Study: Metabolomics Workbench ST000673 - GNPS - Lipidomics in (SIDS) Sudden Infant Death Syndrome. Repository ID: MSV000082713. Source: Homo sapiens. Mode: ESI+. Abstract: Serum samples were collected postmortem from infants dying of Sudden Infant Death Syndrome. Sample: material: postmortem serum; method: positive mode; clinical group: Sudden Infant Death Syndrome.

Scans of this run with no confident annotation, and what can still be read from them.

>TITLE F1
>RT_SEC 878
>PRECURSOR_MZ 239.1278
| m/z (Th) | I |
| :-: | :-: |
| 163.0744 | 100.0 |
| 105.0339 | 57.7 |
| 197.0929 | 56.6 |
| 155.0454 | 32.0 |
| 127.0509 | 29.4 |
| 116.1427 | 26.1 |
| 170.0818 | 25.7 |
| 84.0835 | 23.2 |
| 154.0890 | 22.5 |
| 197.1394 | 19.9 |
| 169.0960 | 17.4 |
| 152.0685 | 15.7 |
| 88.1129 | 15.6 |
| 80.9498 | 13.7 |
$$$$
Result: Tentative composition C13H19O4+.

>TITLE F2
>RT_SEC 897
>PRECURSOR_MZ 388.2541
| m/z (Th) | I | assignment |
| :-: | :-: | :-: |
| 388.2543 | 100.0 | precursor |
| 371.3147 | 81.6 |  |
| 371.2287 | 78.8 | C16H35O9+ loss of NH3 |
| 129.0540 | 38.1 | C6H9O3+ |
| 88.1137 | 19.9 |  |
| 259.1898 | 14.9 | C14H27O4+ loss of C2H11NO5 |
| 241.1794 | 13.2 | C14H25O3+ loss of C2H13NO6 |
| 111.0442 | 13.1 | C6H7O2+ |
| 133.0859 | 11.4 | C6H13O3+ |
| 147.0647 | 11.0 | C6H11O4+ |
| 89.0617 | 7.4 |  |
| 102.1284 | 7.2 |  |
| 177.1110 | 7.1 | C8H17O4+ |
| 101.0602 | 6.3 | C5H9O2+ |
$$$$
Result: Tentative composition C16H38NO9+. Confidence 0.73.

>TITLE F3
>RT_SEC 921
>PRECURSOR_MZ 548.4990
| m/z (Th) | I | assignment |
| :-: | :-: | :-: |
| 475.4131 | 100.0 | C31H55O3+ loss of C4H11N |
| 548.5018 | 92.3 | precursor |
| 419.3504 | 90.5 | C27H47O3+ loss of C8H19N |
| 149.0597 | 38.5 | C9H9O2+ |
| 167.0701 | 20.8 | C9H11O3+ |
| 531.4765 | 18.6 | C35H63O3+ loss of NH3 |
| 107.0497 | 17.3 | C7H7O+ |
| 163.1112 | 5.6 | C11H15O+ |
| 219.1725 | 3.1 |  |
| 205.1211 | 3.1 |  |
| 88.1126 | 2.9 |  |
| 102.1277 | 2.7 |  |
| 531.4020 | 2.0 |  |
$$$$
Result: [M+NH4]+ of C35H62O3; a weak lead is Irganox 1076, CCCCCCCCCCCCCCCCCCOC(=O)CCc1cc(C(C)(C)C)c(O)c(C(C)(C)C)c1 or something close to it. Likely class: Fatty Acyls. Confidence 0.54.
Candidates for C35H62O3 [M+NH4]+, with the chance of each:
- Irganox 1076, CCCCCCCCCCCCCCCCCCOC(=O)CCc1cc(C(C)(C)C)c(O)c(C(C)(C)C)c1 (0.54)
- octadecyl 3-(2,3-ditert-butyl-4-hydroxyphenyl)propanoate, CCCCCCCCCCCCCCCCCCOC(=O)CCc1ccc(O)c(C(C)(C)C)c1C(C)(C)C (0.03)
- other (0.43)

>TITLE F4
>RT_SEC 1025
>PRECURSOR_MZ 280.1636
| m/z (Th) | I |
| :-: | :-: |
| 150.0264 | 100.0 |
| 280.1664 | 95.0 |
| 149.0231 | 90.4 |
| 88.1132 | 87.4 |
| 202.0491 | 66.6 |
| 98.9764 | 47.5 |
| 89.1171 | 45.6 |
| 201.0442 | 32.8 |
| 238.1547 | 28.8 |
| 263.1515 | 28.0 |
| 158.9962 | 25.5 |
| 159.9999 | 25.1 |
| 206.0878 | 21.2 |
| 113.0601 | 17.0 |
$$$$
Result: Losses from the precursor: C2H2O to 238.1547. By mass alone: 113.0601 C6H9O2+.

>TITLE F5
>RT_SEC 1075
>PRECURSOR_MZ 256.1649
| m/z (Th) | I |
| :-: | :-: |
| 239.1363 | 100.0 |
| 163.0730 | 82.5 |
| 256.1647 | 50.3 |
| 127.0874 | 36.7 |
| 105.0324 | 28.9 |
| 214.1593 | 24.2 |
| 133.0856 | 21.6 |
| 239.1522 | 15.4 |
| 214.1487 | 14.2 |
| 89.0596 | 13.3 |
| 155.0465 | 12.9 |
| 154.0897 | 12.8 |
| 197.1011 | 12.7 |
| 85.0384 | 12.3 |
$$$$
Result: Tentative composition C12H22N3O3+. A better scan would help confirm this.
